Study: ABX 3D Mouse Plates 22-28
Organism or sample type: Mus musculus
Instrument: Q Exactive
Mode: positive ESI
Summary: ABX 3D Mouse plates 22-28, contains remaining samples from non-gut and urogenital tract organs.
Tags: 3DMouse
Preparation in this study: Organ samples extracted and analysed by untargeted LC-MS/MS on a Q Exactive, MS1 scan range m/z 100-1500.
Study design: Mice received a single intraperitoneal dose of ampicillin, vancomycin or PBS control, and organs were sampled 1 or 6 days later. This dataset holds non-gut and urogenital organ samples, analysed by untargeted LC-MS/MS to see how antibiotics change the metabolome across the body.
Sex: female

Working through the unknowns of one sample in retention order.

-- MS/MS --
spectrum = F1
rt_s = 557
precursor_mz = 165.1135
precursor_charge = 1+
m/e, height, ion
83.061, 0.46, C4H7N2+ (loss of C4H6N2)
107.060, 0.18, C6H7N2+ (loss of C2H6N2)
115.964, 1.00, 
116.972, 0.28, 
124.087, 0.90, C6H10N3+ (loss of C2H3N)
125.082, 0.15, C5H9N4+ (loss of C3H4)
133.975, 0.20, 
148.087, 0.53, C8H10N3+ (loss of NH3)
149.071, 0.10, 
165.114, 0.70, C8H13N4+ precursor
Ion formula probably C8H13N4+.

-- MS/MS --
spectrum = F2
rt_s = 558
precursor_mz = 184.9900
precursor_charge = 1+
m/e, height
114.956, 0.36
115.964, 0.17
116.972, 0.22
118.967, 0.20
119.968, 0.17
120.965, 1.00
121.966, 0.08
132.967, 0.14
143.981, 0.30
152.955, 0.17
Reads as inorganic or metal-containing ion.

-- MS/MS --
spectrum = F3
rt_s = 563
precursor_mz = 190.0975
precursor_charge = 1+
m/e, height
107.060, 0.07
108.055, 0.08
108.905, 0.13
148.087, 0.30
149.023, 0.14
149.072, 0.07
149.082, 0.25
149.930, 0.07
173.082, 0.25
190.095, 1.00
Neutral losses: C2H2O to 148.087. Formula: undetermined. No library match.

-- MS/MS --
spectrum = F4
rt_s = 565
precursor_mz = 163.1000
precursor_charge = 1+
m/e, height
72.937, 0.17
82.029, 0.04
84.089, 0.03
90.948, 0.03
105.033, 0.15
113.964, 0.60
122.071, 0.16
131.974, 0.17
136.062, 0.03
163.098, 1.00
Formula: undetermined. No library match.

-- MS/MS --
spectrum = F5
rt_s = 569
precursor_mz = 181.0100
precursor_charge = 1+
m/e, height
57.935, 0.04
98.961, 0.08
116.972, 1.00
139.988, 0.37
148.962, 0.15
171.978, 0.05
Reads as inorganic or metal-containing ion.

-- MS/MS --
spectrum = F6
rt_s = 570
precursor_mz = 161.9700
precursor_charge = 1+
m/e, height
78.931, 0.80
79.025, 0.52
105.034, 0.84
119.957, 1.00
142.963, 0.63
Reads as inorganic or metal-containing ion.

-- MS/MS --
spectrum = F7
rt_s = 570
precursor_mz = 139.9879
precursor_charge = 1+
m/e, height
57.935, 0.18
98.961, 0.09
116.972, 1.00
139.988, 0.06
Reads as inorganic or metal-containing ion.

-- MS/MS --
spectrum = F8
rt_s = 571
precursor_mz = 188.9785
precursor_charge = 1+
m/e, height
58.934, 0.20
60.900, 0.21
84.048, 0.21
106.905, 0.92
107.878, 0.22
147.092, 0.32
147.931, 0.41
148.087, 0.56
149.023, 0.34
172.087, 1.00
Reads as inorganic or metal-containing ion. This scan alone may not settle the call.
